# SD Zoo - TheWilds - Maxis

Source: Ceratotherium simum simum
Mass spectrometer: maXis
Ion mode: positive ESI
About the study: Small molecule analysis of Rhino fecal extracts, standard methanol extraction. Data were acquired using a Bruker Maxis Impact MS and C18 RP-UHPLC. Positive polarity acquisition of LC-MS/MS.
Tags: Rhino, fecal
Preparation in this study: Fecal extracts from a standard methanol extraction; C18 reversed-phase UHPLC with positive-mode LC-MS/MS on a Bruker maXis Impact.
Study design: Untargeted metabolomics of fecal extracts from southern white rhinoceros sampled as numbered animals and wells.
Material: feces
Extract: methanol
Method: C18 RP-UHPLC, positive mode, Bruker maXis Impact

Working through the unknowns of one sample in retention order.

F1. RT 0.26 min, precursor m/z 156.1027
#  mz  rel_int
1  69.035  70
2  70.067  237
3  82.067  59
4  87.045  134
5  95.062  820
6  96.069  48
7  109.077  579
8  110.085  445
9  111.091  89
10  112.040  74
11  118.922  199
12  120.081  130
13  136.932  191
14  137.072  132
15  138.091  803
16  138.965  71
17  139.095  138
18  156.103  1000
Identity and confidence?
Likely formula C8H13NO2 ([M+H]+, ion C8H14NO2+).

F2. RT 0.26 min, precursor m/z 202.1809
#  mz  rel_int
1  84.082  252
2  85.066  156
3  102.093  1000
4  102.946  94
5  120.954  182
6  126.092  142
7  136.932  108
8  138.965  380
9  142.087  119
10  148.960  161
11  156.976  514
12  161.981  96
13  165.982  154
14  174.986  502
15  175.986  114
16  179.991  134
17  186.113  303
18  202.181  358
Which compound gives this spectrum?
Tentatively 4-Hydroxy-1-(2-hydroxyethyl)-2,2,6,6-tetramethylpiperidine, CC1(C)CC(O)CC(C)(C)N1CCO (C11H23NO2, [M+H]+). Much of the strong signal is not assigned to this ion.

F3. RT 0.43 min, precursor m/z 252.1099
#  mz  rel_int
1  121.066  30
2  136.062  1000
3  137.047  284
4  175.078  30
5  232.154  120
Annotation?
Tentatively Deoxyadenosine, Nc1ncnc2c1ncn2C1CC(O)C(CO)O1 (C10H13N5O3, [M+H]+).
Ranked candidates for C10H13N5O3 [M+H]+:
59% Deoxyadenosine, Nc1ncnc2c1ncn2C1CC(O)C(CO)O1
4% 5'-deoxyadenosine, CC1OC(n2cnc3c(N)ncnc32)C(O)C1O
4% cordycepin, Nc1ncnc2c1ncn2C1OC(CO)CC1O
33% none of these
Peaks:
137.047 C5H5N4O+
136.062 C5H6N5+

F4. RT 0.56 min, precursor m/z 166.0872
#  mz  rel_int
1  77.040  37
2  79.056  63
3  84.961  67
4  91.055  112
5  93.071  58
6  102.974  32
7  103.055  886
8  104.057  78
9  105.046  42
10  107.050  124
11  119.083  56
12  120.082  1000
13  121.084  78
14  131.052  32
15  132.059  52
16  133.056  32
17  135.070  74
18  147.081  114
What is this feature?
[M+H]+ of C9H11NO2, probably Phenylalanine, NC(Cc1ccccc1)C(=O)O. Likely class: Carboxylic acids and derivatives. This scan alone may not settle the call.
Ranked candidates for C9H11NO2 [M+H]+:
84% Phenylalanine, NC(Cc1ccccc1)C(=O)O
16% none of these
Peaks:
120.082 C8H10N+ phenylalanine immonium
107.050 C7H7O+ loss of C2H5NO
103.055 C8H7+ loss of CH5NO2
93.071 C7H9+ from *Cc1ccccc1
91.055 C7H7+ benzyl/tropylium
79.056 C6H7+ from *c1ccccc1

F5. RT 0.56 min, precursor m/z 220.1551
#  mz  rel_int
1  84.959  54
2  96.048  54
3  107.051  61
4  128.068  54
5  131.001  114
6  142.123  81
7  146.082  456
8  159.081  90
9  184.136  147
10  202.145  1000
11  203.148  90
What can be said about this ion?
Tentatively Miglustat, CCCCN1CC(O)C(O)C(O)C1CO (C10H21NO4, [M+H]+).
Ranked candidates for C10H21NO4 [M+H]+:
51% Miglustat, CCCCN1CC(O)C(O)C(O)C1CO
4% CCCCCN1CC(O)C(O)C(O)C1O (in silico)
45% none of these
Peaks:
202.145 C10H20NO3+ loss of H2O
184.136 C10H18NO2+ loss of 2 H2O
146.082 C6H12NO3+ loss of C4H10O
142.123 C8H16NO+ loss of C2H6O3
107.051 C7H7O+

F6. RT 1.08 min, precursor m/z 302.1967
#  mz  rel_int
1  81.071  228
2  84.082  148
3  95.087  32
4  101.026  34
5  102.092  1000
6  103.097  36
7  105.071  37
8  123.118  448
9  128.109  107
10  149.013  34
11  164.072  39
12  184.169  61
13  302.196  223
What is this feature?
Tentatively CC1(C)CC(OC(=O)CCC(=O)O)CC(C)(C)N1CCO (C15H27NO5, [M+H]+). This scan alone may not settle the call.
Ranked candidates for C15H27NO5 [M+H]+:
51% CC1(C)CC(OC(=O)CCC(=O)O)CC(C)(C)N1CCO
4% CC1(C)CC(O)CC(C)(C)N1CCOC(=O)CCC(=O)O
3% CCON1C(C)(C)CC(OC(=O)CCC(=O)O)CC1(C)C
3% CC(O)N1C(C)(C)CC(OC(=O)CCC(=O)O)CC1(C)C
39% none of these
Peaks:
302.196 precursor
184.169 C11H22NO+
128.109 C7H14NO+
123.118 C9H15+
102.092 C5H12NO+
84.082 C5H10N+
81.071 C6H9+

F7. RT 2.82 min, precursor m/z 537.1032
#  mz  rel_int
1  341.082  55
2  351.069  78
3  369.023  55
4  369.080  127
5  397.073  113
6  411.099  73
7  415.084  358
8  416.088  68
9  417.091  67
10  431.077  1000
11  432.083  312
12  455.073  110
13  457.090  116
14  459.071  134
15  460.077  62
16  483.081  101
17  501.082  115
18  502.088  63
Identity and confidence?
Likely formula C27H20O12 ([M+H]+, ion C27H21O12+).
Peaks:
501.082 C27H17O10+ loss of 2 H2O
459.071 C25H15O9+ loss of C2H6O3
457.090 C26H17O8+ loss of CH4O4
431.077 C24H15O8+
415.084 C24H15O7+
397.073 C24H13O6+
341.082 C22H13O4+

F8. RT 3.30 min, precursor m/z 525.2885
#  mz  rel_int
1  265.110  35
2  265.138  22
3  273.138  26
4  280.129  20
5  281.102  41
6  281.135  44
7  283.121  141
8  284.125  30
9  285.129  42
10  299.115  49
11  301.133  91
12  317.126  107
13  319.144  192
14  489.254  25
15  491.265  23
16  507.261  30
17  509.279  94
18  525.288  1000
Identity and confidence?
Ion formula probably C22H46NaO12+. This ion alone may not settle the call.

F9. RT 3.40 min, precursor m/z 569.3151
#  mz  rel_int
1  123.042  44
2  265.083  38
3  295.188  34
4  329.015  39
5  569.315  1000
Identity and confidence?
[M+Na]+ of C24H50O13, probably dodecaethylene glycol, OCCOCCOCCOCCOCCOCCOCCOCCOCCOCCOCCOCCO. Likely class: Organooxygen compounds. This ion alone may not settle the call.

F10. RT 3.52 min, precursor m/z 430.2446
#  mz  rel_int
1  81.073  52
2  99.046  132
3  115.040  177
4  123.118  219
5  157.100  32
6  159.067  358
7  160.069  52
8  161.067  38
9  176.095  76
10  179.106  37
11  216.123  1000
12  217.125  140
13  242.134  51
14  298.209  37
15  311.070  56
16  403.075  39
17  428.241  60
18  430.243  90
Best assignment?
[M+H]+ of C21H35NO8, probably COC(=O)CCC(=O)OCCN1C(C)(C)CC(OC(=O)CCC(=O)OC)CC1(C)C. Likely class: Carboxylic acids and derivatives.
Ranked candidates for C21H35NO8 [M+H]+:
76% COC(=O)CCC(=O)OCCN1C(C)(C)CC(OC(=O)CCC(=O)OC)CC1(C)C
24% none of these
Peaks:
216.123 C10H18NO4+
176.095 C7H14NO4+
159.067 C7H11O4+ from *CCOC(=O)CCC(=O)OC
123.118 C9H15+
115.040 C5H7O3+ from *C(=O)CCC(=O)OC
99.046 C5H7O2+

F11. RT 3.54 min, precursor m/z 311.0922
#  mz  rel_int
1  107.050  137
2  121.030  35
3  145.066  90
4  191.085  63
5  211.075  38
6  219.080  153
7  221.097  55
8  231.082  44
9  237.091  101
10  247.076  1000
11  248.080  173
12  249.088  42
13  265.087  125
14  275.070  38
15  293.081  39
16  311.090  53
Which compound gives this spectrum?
Likely formula C18H14O5 ([M+H]+, ion C18H15O5+).
Peaks:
265.087 C17H13O3+ loss of CH2O2
247.076 C17H11O2+ loss of CH2O2 + H2O
237.091 C16H13O2+ loss of C2H2O3
231.082 C17H11O+ loss of CH4O4
221.097 C16H13O+ loss of C2H2O4
219.080 C16H11O+ loss of C2H4O4
191.085 C15H11+
145.066 C10H9O+
107.050 C7H7O+

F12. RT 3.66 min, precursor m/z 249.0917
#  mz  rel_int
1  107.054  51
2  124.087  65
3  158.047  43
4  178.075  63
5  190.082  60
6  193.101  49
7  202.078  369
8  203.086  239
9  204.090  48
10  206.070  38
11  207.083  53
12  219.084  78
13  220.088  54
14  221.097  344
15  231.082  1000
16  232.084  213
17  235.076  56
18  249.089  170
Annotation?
Likely formula C17H12O2 ([M+H]+, ion C17H13O2+).
Ranked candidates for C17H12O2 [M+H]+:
8% 3,3'-spirobi[indene]-4,4'-diol, Oc1cccc2c1C1(C=C2)C=Cc2cccc(O)c21
6% 10,12-dihydrobenzo[b]xanthen-9-one, O=C1C=Cc2cc3c(cc2C1)Cc1ccccc1O3
86% none of these
Peaks:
235.076 C16H11O2+ loss of CH2
231.082 C17H11O+ loss of H2O
221.097 C16H13O+ loss of CO
219.084 C16H11O+ loss of CH2O
207.083 C15H11O+ loss of C2H2O
203.086 C16H11+ loss of CH2O2
193.101 C15H13+ loss of C2O2

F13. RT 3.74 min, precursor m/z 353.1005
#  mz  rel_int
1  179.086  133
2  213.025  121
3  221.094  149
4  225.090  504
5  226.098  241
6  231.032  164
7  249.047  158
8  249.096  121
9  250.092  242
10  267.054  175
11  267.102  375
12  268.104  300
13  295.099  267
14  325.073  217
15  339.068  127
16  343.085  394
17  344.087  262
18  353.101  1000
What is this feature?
Ion formula probably C18H18NaO6+. This scan alone may not settle the call.
Peaks:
353.101 precursor
325.073 C16H14NaO6+ loss of C2H4
249.096 C17H13O2+
231.032 C12H7O5+
221.094 C14H14NaO+

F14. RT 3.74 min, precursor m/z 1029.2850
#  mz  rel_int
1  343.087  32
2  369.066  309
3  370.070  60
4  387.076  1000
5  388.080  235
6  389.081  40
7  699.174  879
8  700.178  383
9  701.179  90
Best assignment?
Likely formula C46H54O25 ([M+Na]+, ion C46H54NaO25+). This ion alone may not settle the call.

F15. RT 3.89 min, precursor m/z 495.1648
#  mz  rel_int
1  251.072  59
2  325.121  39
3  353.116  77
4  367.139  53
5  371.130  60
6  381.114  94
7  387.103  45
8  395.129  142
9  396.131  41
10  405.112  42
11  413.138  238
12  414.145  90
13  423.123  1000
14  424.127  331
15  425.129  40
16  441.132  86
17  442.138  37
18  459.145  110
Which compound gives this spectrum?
Ion formula probably C27H27O9+.
Peaks:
459.145 C27H23O7+ loss of 2 H2O
441.132 C27H21O6+ loss of 3 H2O
423.123 C27H19O5+ loss of H8O4
413.138 C26H21O5+ loss of CH6O4
405.112 C27H17O4+ loss of H10O5
395.129 C26H19O4+
381.114 C25H17O4+
371.130 C24H19O4+
353.116 C24H17O3+
251.072 C16H11O3+

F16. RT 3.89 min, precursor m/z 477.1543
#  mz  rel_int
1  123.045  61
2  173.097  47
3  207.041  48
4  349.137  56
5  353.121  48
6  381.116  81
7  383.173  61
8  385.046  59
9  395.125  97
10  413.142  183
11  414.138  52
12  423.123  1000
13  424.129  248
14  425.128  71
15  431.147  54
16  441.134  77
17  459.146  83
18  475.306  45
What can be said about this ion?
Likely formula C27H24O8 ([M+H]+, ion C27H25O8+).
Peaks:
459.146 C27H23O7+ loss of H2O
441.134 C27H21O6+ loss of 2 H2O
431.147 C26H23O6+ loss of CH2O2
423.123 C27H19O5+ loss of 3 H2O
413.142 C26H21O5+ loss of CH2O2 + H2O
381.116 C25H17O4+ loss of C2H8O4
353.121 C24H17O3+
173.097 C12H13O+

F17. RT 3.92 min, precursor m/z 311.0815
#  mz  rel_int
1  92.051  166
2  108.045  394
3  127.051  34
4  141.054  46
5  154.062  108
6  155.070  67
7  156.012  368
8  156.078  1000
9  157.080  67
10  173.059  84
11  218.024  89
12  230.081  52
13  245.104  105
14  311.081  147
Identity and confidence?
[M+H]+ of C12H14N4O4S, probably Sulfadimethoxine, COc1cc(NS(=O)(=O)c2ccc(N)cc2)nc(OC)n1. Likely class: Benzene and substituted derivatives.
Ranked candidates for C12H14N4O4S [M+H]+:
79% Sulfadimethoxine, COc1cc(NS(=O)(=O)c2ccc(N)cc2)nc(OC)n1
9% sulphamoprine, COc1cc(OC)nc(NS(=O)(=O)c2ccc(N)cc2)n1
5% Sulfadoxine, COc1ncnc(NS(=O)(=O)c2ccc(N)cc2)c1OC
7% none of these
Peaks:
311.081 precursor
245.104 C12H13N4O2+ loss of H2O2S
218.024 C6H8N3O4S+ from *S(=O)(=O)Nc1cc(OC)nc(OC)n1
156.078 C6H10N3O2+ from *Nc1cc(OC)nc(OC)n1
156.012 C6H6NO2S+ from *S(=O)(=O)c1ccc(N)cc1
154.062 C6H8N3O2+ from *Nc1cc(OC)nc(OC)n1
141.054 C7H9O3+
108.045 C6H6NO+
92.051 C6H6N+ from *c1ccc(N)cc1

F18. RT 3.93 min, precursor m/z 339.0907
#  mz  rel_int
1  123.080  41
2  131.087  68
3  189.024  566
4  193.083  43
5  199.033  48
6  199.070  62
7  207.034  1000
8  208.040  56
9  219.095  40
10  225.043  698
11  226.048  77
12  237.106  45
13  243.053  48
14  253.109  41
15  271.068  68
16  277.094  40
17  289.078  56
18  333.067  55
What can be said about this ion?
Reads as siloxane background ion.

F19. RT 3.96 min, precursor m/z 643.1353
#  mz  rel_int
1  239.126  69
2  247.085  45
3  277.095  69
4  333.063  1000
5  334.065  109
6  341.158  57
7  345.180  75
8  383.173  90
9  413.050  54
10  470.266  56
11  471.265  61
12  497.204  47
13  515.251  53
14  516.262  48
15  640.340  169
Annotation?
[2M+Na]+ of C12H14N4O4S, probably Sulfadimethoxine, COc1cc(NS(=O)(=O)c2ccc(N)cc2)nc(OC)n1. This ion alone may not settle the call.

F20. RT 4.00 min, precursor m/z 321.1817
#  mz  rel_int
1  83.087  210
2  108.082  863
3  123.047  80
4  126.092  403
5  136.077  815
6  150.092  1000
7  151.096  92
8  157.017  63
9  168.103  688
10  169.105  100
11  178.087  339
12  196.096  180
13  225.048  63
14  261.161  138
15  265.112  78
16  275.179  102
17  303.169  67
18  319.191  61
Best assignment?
Likely formula C17H24N2O4 ([M+H]+, ion C17H25N2O4+). This scan alone may not settle the call.
Peaks:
275.179 C16H23N2O2+ loss of CH2O2
261.161 C15H21N2O2+ loss of C2H4O2
196.096 C10H14NO3+
178.087 C10H12NO2+
168.103 C9H14NO2+
150.092 C9H12NO+
136.077 C8H10NO+
126.092 C7H12NO+
108.082 C7H10N+
83.087 C6H11+

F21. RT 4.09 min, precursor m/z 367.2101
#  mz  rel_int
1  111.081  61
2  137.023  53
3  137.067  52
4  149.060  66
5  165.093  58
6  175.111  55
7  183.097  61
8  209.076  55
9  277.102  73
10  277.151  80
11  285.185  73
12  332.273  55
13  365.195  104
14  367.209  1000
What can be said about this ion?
Ion formula probably C18H32NaO6+. This scan alone may not settle the call.

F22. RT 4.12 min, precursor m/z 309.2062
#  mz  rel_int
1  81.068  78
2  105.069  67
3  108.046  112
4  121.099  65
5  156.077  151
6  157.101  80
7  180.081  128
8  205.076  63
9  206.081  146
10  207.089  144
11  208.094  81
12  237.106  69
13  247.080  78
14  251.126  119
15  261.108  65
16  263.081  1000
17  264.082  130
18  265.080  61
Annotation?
Ion formula probably C18H29O4+. This scan alone may not settle the call. Much of the strong signal is not assigned to this ion.

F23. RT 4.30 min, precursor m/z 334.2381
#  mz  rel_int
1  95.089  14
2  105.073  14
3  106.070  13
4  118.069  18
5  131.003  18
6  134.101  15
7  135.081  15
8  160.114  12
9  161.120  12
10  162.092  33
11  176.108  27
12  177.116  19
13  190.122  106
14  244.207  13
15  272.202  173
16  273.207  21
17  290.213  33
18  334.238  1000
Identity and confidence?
Ion formula probably C20H32NO3+.
Peaks:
334.238 precursor
290.213 C18H28NO2+ loss of C2H4O
272.202 C18H26NO+ loss of C2H6O2
244.207 C17H26N+ loss of C3H6O3
190.122 C12H16NO+
176.108 C11H14NO+
162.092 C10H12NO+
160.114 C11H14N+
135.081 C9H11O+

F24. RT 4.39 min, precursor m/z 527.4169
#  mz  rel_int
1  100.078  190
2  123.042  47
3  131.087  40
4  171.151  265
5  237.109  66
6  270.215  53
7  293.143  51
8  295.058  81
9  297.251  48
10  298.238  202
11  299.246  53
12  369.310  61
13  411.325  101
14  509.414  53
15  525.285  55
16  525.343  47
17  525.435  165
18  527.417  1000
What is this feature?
Likely formula C28H54N4O5 ([M+H]+, ion C28H55N4O5+). This scan alone may not settle the call.
Peaks:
527.417 precursor
509.414 C28H53N4O4+ loss of H2O
411.325 C23H43N2O4+
369.310 C21H41N2O3+
299.246 C15H31N4O2+
298.238 C17H32NO3+
171.151 C9H19N2O+
131.087 C10H11+
100.078 C5H10NO+

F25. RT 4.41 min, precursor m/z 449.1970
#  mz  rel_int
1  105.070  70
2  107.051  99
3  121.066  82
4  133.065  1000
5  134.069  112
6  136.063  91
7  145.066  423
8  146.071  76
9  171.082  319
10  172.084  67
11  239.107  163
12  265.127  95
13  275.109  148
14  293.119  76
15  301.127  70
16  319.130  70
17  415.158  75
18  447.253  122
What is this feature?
Likely formula C27H28O6 ([M+H]+, ion C27H29O6+).
Peaks:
415.158 C26H23O5+ loss of CH6O
301.127 C21H17O2+
293.119 C19H17O3+
275.109 C19H15O2+
265.127 C18H17O2+
239.107 C16H15O2+
171.082 C12H11O+
145.066 C10H9O+
133.065 C9H9O+
121.066 C8H9O+
107.051 C7H7O+
105.070 C8H9+
